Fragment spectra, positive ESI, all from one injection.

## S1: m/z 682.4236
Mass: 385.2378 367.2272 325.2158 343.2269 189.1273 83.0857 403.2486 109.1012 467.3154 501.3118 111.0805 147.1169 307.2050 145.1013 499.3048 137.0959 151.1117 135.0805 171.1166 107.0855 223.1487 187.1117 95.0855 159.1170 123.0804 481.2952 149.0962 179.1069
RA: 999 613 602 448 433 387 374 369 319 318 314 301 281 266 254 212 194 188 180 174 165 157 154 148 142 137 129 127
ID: By mass alone: 171.1166 C13H15+, 159.1170 C12H15+, 151.1117 C10H15O+, 149.0962 C10H13O+, 147.1169 C11H15+, 145.1013 C11H13+, 137.0959 C9H13O+, 135.0805 C9H11O+, 123.0804 C8H11O+, 111.0805 C7H11O+, 109.1012 C8H13+, 107.0855 C8H11+, 95.0855 C7H11+, 83.0857 C6H11+. Candidate ion formulas, none certain: C40H61NO6P+ (score 0.18, explains 100%). RT = 3.4 min

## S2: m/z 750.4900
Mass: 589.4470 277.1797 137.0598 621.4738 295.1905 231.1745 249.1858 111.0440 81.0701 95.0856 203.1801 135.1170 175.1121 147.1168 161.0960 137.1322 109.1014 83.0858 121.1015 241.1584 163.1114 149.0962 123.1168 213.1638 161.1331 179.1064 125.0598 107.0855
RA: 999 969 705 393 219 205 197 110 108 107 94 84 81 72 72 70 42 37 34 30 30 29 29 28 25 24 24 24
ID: By mass alone: 147.1168 C11H15+, 137.1322 C10H17+, 135.1170 C10H15+, 111.0440 C6H7O2+, 95.0856 C7H11+, 81.0701 C6H9+. Candidate ion formulas, none certain: C38H73NO11P+ (score 0.12, explains 100%). RT = 7.3 min

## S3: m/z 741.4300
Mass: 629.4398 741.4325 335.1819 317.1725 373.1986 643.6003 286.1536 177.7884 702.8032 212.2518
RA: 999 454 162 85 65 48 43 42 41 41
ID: Candidate ion formulas, none certain: C39H62N2NaO10+ (score 0.28, explains 72%). RT = 7.0 min

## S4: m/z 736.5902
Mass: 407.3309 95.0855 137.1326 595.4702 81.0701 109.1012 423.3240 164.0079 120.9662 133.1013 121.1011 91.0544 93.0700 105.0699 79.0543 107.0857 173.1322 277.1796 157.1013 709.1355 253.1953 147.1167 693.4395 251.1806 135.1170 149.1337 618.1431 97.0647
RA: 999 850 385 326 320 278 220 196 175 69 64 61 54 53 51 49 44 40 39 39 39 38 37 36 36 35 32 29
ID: By mass alone: 137.1326 C10H17+, 133.1013 C10H13+, 121.1011 C9H13+, 109.1012 C8H13+, 105.0699 C8H9+, 95.0855 C7H11+, 93.0700 C7H9+, 91.0544 C7H7+, 81.0701 C6H9+, 79.0543 C6H7+. Candidate ion formulas, none certain: C47H78NO5+ (score 0.18, explains 87%). RT = 7.1 min

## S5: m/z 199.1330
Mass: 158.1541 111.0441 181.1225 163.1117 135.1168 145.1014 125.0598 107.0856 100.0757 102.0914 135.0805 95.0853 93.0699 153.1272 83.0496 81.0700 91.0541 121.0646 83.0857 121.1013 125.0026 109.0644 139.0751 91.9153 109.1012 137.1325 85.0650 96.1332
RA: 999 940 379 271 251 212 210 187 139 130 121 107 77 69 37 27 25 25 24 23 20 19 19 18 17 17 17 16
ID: Ion C11H19O3+, likely [M+H]+ of C11H18O3; structure open. (p = 0.94). RT = 4.0 min.
Annotated peaks: 93.0699 C7H9+ | 95.0853 C7H11+ | 107.0856 C8H11+ | 111.0441 C6H7O2+ | 125.0598 C7H9O2+ | 135.0805 C9H11O+ | 135.1168 C10H15+ | 145.1014 C11H13+ | 153.1272 C10H17O+ | 163.1117 C11H15O+ | 181.1225 C11H17O2+

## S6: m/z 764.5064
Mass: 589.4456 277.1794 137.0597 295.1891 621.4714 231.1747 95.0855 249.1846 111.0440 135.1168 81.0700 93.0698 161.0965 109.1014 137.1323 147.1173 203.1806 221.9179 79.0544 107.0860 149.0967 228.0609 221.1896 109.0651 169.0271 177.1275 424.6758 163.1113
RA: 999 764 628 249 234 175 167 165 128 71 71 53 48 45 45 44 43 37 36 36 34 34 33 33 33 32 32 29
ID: By mass alone: 135.1168 C10H15+, 111.0440 C6H7O2+, 95.0855 C7H11+, 93.0698 C7H9+, 81.0700 C6H9+. RT = 7.3 min

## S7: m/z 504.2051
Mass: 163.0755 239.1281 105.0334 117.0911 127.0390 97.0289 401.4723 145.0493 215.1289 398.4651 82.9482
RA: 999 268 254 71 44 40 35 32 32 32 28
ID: Candidate ion formulas, none certain: C20H35NNaO12+ (score 0.53, explains 85%); C26H34NO7S+ (score 0.46, explains 80%). Top candidate: [M+Na]+ of C20H35NO12. Assuming C20H35NNaO12+: peaks explained: 239.1281 C13H19O4+, 163.0755 C10H11O2+, 127.0390 C6H7O3+, 117.0911 C6H13O2+, 105.0334 C7H5O+, 97.0289 C5H5O2+. RT = 3.3 min

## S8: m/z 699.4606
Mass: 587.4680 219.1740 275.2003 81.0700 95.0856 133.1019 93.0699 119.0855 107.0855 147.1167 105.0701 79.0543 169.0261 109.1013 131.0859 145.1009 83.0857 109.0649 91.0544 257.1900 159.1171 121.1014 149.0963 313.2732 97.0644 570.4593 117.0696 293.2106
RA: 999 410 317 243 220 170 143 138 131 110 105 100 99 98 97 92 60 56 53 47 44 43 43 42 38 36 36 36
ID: Candidate ion formulas, none certain: C38H68O9P+ (score 0.52, explains 100%). Top candidate: [M+H]+ of C38H67O9P. Assuming C38H68O9P+: fragment formulas: 587.4680 C37H63O5+, 313.2732 C19H37O3+, 275.2003 C18H27O2+, 257.1900 C18H25O+, 219.1740 C15H23O+, 169.0261 C4H10O5P+, 159.1171 C12H15+, 149.0963 C10H13O+, 147.1167 C11H15+, 145.1009 C11H13+, 133.1019 C10H13+, 131.0859 C10H11+, 121.1014 C9H13+, 119.0855 C9H11+, 109.1013 C8H13+, 109.0649 C7H9O+, 107.0855 C8H11+, 105.0701 C8H9+, 95.0856 C7H11+, 93.0699 C7H9+, 91.0544 C7H7+, 83.0857 C6H11+, 81.0700 C6H9+, 79.0543 C6H7+. RT = 7.3 min

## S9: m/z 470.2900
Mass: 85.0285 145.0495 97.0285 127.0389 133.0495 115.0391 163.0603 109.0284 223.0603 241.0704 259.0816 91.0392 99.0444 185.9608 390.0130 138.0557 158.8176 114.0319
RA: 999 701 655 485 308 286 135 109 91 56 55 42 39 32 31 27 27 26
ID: Candidate ion formulas, none certain: C28H40NO5+ (score 0.89, explains 82%). Assuming C28H40NO5+: peaks explained: 223.0603 C11H11O5+, 163.0603 C6H11O5+, 145.0495 C6H9O4+, 133.0495 C5H9O4+, 127.0389 C6H7O3+, 115.0391 C5H7O3+, 109.0284 C6H5O2+, 97.0285 C5H5O2+, 91.0392 C3H7O3+, 85.0285 C4H5O2+. RT = 3.6 min

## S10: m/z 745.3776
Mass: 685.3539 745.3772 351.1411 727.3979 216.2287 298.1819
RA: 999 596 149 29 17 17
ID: Likely Arvenin II, CC(=O)OC(C)(C)CCC(=O)C(C)(O)C1C(O)CC2(C)C3CC=C4C(CC(OC5OC(CO)C(O)C(O)C5O)C(=O)C4(C)C)C3(C)C(=O)CC12C or a close isomer (C38H58O13, [M+Na]+). Class: Steroids and steroid derivatives. (p = 0.79). RT = 3.8 min.
Structure candidates for C38H58O13 [M+Na]+, most likely first: Arvenin II, CC(=O)OC(C)(C)CCC(=O)C(C)(O)C1C(O)CC2(C)C3CC=C4C(CC(OC5OC(CO)C(O)C(O)C5O)C(=O)C4(C)C)C3(C)C(=O)CC12C, p=0.45 | something else, p=0.55
Annotated peaks: 351.1411 C16H24NaO7+ | 685.3539 C36H54NaO11+ | 745.3772 precursor

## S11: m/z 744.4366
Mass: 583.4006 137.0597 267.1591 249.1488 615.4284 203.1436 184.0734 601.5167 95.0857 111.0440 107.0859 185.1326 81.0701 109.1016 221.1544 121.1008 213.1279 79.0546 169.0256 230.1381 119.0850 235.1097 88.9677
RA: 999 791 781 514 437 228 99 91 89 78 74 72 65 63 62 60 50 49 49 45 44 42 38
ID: By mass alone: 121.1008 C9H13+, 111.0440 C6H7O2+, 109.1016 C8H13+, 107.0859 C8H11+, 95.0857 C7H11+, 81.0701 C6H9+. RT = 5.8 min

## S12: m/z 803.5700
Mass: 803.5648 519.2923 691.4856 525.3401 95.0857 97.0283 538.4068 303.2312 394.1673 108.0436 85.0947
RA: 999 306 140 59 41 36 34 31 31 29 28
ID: By mass alone: 97.0283 C5H5O2+, 95.0857 C7H11+. RT = 7.2 min

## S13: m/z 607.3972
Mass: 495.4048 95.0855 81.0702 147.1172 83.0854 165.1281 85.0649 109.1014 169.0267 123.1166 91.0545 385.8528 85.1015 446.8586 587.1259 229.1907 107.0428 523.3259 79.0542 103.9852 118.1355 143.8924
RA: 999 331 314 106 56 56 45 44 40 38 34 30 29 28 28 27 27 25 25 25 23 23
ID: By mass alone: 165.1281 C11H17O+, 147.1172 C11H15+, 95.0855 C7H11+, 83.0854 C6H11+, 81.0702 C6H9+. Candidate ion formulas, none certain: C36H56NaO6+ (score 0.10, explains 79%); C33H55N2O8+ (score 0.10, explains 84%). RT = 6.9 min

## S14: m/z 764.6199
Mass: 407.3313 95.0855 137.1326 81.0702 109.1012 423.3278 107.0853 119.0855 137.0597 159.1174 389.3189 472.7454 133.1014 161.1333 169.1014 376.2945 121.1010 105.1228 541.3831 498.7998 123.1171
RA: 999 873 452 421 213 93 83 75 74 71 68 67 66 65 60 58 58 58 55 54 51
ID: By mass alone: 169.1014 C13H13+, 159.1174 C12H15+, 137.1326 C10H17+, 133.1014 C10H13+, 123.1171 C9H15+, 121.1010 C9H13+, 119.0855 C9H11+, 109.1012 C8H13+, 107.0853 C8H11+, 95.0855 C7H11+, 81.0702 C6H9+. RT = 7.1 min

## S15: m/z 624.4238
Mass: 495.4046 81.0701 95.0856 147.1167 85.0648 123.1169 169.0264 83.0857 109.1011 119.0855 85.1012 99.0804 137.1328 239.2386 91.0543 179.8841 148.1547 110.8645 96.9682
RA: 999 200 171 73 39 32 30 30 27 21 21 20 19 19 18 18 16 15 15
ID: Best ion formula, uncertain: C31H63NO9P+. (p = 0.54). RT = 6.9 min.
Annotated peaks: 81.0701 C6H9+ | 95.0856 C7H11+ | 147.1167 C11H15+ | 495.4046 C30H55O5+

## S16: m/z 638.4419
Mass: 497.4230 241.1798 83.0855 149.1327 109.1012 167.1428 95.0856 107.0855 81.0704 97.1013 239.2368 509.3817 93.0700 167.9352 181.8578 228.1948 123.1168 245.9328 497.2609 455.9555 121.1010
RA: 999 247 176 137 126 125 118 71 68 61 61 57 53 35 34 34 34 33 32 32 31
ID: Ion formula C32H65NO9P+; adduct and structure open. RT = 5.6 min

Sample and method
Organism: Cucumis melo
Acquired on: Q Exactive
Material: root, start section
Time: 5 days
Study: bacterized roots
